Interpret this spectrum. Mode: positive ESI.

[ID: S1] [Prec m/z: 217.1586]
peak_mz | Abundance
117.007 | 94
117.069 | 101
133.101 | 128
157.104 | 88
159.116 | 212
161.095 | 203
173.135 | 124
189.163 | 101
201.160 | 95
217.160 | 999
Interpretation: Composition C15H21O+; not identified further. RT 3.4 min.

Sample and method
Source: Cyanobacteria
Instrument: maXis
Study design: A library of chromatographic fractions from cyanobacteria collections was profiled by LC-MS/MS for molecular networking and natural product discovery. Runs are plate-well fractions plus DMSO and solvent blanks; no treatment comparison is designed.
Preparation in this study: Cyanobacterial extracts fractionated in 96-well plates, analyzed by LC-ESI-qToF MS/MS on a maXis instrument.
This injection: method: LC-ESI-qToF MS/MS, maXis
Data set: Cyanobacteria
